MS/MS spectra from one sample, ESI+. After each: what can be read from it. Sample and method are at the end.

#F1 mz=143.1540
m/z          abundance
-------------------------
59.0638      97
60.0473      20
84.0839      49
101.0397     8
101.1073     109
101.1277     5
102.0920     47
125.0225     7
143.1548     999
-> Best ion formula, uncertain: C8H19N2+. Another ion of the same compound would help confirm this. RT 479 s.

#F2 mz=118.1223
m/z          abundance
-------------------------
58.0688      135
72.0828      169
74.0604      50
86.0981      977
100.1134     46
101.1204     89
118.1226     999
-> Best ion formula, uncertain: C6H16NO+. The call may need more than this one scan. Much of the strong signal is not assigned to this ion. RT 482 s.

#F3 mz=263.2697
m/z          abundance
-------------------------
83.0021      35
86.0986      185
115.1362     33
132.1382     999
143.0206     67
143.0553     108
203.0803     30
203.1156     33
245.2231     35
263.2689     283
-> Best ion formula, uncertain: C14H35N2O2+. Another ion of the same compound would help confirm this. Confidence 0.71. RT 484 s.
Annotated peaks: m/z 263.2689 precursor; m/z 132.1382 C7H18NO+ (C7H17NO lost)

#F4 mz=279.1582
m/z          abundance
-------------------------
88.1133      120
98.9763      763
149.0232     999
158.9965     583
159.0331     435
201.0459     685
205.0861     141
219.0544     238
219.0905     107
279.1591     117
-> Likely calcium adduct ion: CaC10H27N2O4+. Confidence 0.73. RT 487 s.

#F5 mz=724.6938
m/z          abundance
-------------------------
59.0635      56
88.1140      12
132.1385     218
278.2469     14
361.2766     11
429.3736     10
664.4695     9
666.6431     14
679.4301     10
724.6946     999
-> Candidate ion formulas, none certain: C49H90NO2+, score 0.57. Assuming C49H90NO2+: assigned ions: 429.3736 C29H49O2+, 278.2469 C18H32NO+. RT 494 s.

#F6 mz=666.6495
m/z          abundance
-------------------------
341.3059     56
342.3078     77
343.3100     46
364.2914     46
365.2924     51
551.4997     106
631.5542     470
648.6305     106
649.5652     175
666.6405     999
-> Likely inorganic or metal-containing ion. This scan alone may not settle the call. Confidence 0.76. RT 495 s.

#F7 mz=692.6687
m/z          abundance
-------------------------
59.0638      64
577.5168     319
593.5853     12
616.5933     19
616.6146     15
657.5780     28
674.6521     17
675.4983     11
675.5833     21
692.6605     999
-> Likely inorganic or metal-containing ion. Confidence 0.80. RT 495 s.

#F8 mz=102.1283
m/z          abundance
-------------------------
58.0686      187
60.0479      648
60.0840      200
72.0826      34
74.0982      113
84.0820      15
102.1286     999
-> Best ion formula, uncertain: C6H16N+. Much of the strong signal is not assigned to this ion. RT 497 s.

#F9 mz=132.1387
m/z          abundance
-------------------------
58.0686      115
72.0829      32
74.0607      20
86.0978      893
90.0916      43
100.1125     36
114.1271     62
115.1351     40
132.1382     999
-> Ion formula C7H18NO+; adduct and structure open. RT 497 s.

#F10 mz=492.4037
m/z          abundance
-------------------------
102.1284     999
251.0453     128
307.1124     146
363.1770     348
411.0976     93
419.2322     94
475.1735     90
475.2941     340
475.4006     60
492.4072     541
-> Best ion formula, uncertain: C30H54NO4+. The call may need more than this one scan. Confidence 0.61. RT 498 s.

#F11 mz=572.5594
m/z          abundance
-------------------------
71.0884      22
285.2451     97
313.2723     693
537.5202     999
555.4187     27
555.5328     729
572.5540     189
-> Ion formula C35H74NO4+; adduct and structure open. Likely class: Glycerolipids. Confidence 1.00. RT 500 s.
Annotated peaks: m/z 555.5328 C35H71O4+ (NH3 lost); m/z 313.2723 C19H37O3+

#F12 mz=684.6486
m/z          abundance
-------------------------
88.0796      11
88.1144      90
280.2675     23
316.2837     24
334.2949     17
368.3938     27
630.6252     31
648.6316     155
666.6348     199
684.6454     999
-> Best ion formula, uncertain: C42H86NO5+. This scan alone may not settle the call. RT 501 s.

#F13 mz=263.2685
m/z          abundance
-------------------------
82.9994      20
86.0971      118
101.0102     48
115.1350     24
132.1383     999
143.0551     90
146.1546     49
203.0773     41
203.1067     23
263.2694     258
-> Best ion formula, uncertain: C14H35N2O2+. Another ion of the same compound would help confirm this. Confidence 0.60. RT 505 s.
Annotated peaks: m/z 263.2694 precursor; m/z 146.1546 C8H20NO+ (C6H15NO lost); m/z 132.1383 C7H18NO+ (C7H17NO lost); m/z 86.0971 C5H12N+ (C9H23NO2 lost)

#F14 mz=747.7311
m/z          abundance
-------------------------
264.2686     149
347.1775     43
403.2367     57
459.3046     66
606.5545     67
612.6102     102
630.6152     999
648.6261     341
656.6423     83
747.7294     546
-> A weak lead: Cer 48:3;O2, C48H91NO3, [M+NH4]+. Confidence 0.62. RT 508 s.
Annotated peaks: m/z 747.7294 precursor; m/z 648.6261 C42H82NO3+ (C6H13N lost); m/z 630.6152 C42H80NO2+ (C6H15NO lost); m/z 264.2686 C18H34N+

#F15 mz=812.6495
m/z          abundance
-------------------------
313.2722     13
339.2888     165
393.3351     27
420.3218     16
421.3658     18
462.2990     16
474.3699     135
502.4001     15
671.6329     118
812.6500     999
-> A weak lead: PE O-42:3, C47H90NO7P, [M+H]+. Confidence 0.56. RT 517 s.
Annotated peaks: m/z 812.6500 precursor; m/z 671.6329 C45H83O3+ (C2H8NO4P lost); m/z 502.4001 C28H57NO4P+; m/z 474.3699 C26H53NO4P+; m/z 462.2990 C23H45NO6P+; m/z 421.3658 C27H49O3+; m/z 420.3218 C22H47NO4P+; m/z 393.3351 C25H45O3+; m/z 339.2888 C21H39O3+; m/z 313.2722 C19H37O3+

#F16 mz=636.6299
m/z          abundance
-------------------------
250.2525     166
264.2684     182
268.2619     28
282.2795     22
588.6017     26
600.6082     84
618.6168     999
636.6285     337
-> A weak lead: Cer 41:1;O2, C41H81NO3, [M+H]+. Confidence 0.55. RT 521 s.
Annotated peaks: m/z 636.6285 precursor; m/z 618.6168 C41H80NO2+ (H2O lost); m/z 600.6082 C41H78NO+ (2 H2O lost); m/z 264.2684 C18H34N+; m/z 250.2525 C17H32N+

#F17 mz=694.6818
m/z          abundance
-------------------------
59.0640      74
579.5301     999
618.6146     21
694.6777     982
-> Likely inorganic or metal-containing ion. Confidence 0.80. RT 521 s.

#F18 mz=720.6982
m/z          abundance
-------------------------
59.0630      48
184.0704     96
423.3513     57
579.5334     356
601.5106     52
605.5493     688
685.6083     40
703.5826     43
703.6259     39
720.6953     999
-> Candidate ion formulas, none certain: C50H90NO+, score 0.10. RT 522 s.

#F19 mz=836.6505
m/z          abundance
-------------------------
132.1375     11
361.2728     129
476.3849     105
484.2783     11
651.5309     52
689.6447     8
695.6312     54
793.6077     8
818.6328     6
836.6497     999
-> A weak lead: PE O-44:5, C49H90NO7P, [M+H]+. Confidence 0.55. RT 524 s.
Annotated peaks: m/z 836.6497 precursor; m/z 793.6077 C47H86O7P+ (C2H5N lost); m/z 695.6312 C47H83O3+ (C2H8NO4P lost); m/z 689.6447 C45H85O4+ (C4H6NO3P lost); m/z 651.5309 C36H76O7P+ (C13H15N lost); m/z 476.3849 C26H55NO4P+; m/z 361.2728 C23H37O3+; m/z 132.1375 C7H18NO+

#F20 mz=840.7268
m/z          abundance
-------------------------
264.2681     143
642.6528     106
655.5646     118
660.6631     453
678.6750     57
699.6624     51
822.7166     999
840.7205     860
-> Neutral losses: H2O to 822.7166, C6H12O6 to 660.6631. RT 527 s.

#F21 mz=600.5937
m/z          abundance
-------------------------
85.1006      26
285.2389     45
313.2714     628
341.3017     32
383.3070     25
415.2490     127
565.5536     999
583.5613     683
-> Ion formula C37H78NO4+; adduct and structure open. Another ion of the same compound would help confirm this. RT 528 s.

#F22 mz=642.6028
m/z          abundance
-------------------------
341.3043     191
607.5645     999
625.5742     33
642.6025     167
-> Best ion formula, uncertain: C39H80NO5+. RT 528 s.
Annotated peaks: m/z 642.6025 precursor; m/z 607.5645 C39H75O4+ (H2O + NH3 lost); m/z 341.3043 C21H41O3+

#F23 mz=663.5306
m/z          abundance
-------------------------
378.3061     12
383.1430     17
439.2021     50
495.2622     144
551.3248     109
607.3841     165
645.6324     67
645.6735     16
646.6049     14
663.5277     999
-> Ion formula C39H76KO5+; adduct and structure open. Another ion of the same compound would help confirm this. RT 529 s.

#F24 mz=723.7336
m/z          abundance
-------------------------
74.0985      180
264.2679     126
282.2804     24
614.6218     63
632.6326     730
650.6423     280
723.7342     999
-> Candidate ion formulas, none certain: C46H95N2O3+, score 0.17. RT 531 s.

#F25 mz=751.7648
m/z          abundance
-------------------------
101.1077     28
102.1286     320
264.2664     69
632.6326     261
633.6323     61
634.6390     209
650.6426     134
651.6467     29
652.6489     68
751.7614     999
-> Small ions: 102.1286 C6H16N+, 101.1077 C5H13N2+. Candidate ion formulas, none certain: C48H99N2O3+, score 0.21. RT 532 s.

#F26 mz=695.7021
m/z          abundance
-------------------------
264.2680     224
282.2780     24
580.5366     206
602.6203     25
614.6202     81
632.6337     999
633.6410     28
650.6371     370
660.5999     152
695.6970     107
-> Best ion formula, uncertain: C44H91N2O3+. Confidence 0.69. RT 534 s.
Annotated peaks: m/z 695.6970 precursor; m/z 632.6337 C42H82NO2+ (C2H9NO lost); m/z 614.6202 C42H80NO+ (C2H11NO2 lost); m/z 264.2680 C18H34N+

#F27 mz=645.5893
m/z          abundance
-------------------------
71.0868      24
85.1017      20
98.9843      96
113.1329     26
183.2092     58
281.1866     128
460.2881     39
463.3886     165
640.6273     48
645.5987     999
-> Ion C39H82O4P+, likely [M+H]+ of C39H81O4P; structure open. Likely class: Organic phosphoric acids and derivatives. This scan alone may not settle the call. Confidence 0.83. RT 549 s.
Ranked candidates for C39H81O4P [M+H]+: tritridecyl phosphate, CCCCCCCCCCCCCOP(=O)(OCCCCCCCCCCCCC)OCCCCCCCCCCCCC 10%; tris(11-methyldodecyl) phosphate, CC(C)CCCCCCCCCCOP(=O)(OCCCCCCCCCCC(C)C)OCCCCCCCCCCC(C)C 9%; tris(10,10-dimethylundecyl) phosphate, CC(C)(C)CCCCCCCCCOP(=O)(OCCCCCCCCCC(C)(C)C)OCCCCCCCCCC(C)(C)C 9%; tris(2,3,3-trimethyldecan-2-yl) phosphate, CCCCCCCC(C)(C)C(C)(C)OP(=O)(OC(C)(C)C(C)(C)CCCCCCC)OC(C)(C)C(C)(C)CCCCCCC 3%; none of these 69%
Annotated peaks: m/z 645.5987 precursor; m/z 463.3886 C26H56O4P+ (C13H26 lost); m/z 281.1866 C13H30O4P+; m/z 113.1329 C8H17+; m/z 98.9843 H4O4P+; m/z 85.1017 C6H13+

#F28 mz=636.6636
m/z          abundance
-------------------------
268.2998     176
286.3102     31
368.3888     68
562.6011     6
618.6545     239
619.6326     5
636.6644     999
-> [M+H]+ of C42H85NO2; a weak lead is N-[(2S,3R)-3-hydroxyoctadecan-2-yl]tetracosanamide, CCCCCCCCCCCCCCCCCCCCCCCC(=O)NC(C)C(O)CCCCCCCCCCCCCCC or something close to it. Confidence 0.53. RT 556 s.
Ranked candidates for C42H85NO2 [M+H]+: N-[(2S,3R)-3-hydroxyoctadecan-2-yl]tetracosanamide, CCCCCCCCCCCCCCCCCCCCCCCC(=O)NC(C)C(O)CCCCCCCCCCCCCCC 53%; N-(1-hydroxyoctadecan-2-yl)tetracosanamide, CCCCCCCCCCCCCCCCCCCCCCCC(=O)NC(CO)CCCCCCCCCCCCCCCC 5%; none of these 42%
Annotated peaks: m/z 636.6644 precursor; m/z 618.6545 C42H84NO+ (H2O lost); m/z 368.3888 C24H50NO+; m/z 286.3102 C18H40NO+; m/z 268.2998 C18H38N+

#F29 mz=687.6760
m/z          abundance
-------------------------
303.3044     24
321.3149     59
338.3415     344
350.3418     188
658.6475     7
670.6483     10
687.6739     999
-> Best ion formula, uncertain: C45H87N2O2+. Confidence 0.42. RT 559 s.
Annotated peaks: m/z 687.6739 precursor; m/z 350.3418 C23H44NO+; m/z 338.3415 C22H44NO+; m/z 321.3149 C22H41O+; m/z 303.3044 C22H39+

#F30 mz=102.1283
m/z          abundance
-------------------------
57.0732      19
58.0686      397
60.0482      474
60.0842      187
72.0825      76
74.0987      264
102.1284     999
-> Best ion formula, uncertain: C6H16N+. Much of the strong signal is not assigned to this ion. RT 584 s.

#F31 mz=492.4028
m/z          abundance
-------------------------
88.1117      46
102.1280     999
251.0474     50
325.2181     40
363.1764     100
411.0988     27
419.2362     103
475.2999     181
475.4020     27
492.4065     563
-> Small ions: 102.1280 C6H16N+. Candidate ion formulas, none certain: C30H54NO4+, score 0.23. RT 585 s.

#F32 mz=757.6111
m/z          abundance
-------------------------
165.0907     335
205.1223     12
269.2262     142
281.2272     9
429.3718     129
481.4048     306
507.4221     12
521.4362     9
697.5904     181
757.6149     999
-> Neutral losses: C2H4O2 to 697.5904. Candidate ion formulas, none certain: C51H81O4+, score 0.30. RT 589 s.

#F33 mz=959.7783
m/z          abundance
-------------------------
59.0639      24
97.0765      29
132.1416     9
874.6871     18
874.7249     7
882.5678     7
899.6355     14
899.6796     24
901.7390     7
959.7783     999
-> A weak lead: PS O-48:2, C54H104NO9P, [M+NH4]+. RT 593 s.

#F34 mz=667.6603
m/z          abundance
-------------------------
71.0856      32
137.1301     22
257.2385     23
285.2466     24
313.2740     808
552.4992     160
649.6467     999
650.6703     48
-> Best ion formula, uncertain: C43H87O4+. Confidence 0.88. RT 594 s.
Annotated peaks: m/z 649.6467 C43H85O3+ (H2O lost); m/z 313.2740 C19H37O3+

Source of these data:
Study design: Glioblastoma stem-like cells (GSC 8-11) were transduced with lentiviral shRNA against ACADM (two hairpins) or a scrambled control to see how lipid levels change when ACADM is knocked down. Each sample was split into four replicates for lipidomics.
Sample: run type: pooled QC
Project: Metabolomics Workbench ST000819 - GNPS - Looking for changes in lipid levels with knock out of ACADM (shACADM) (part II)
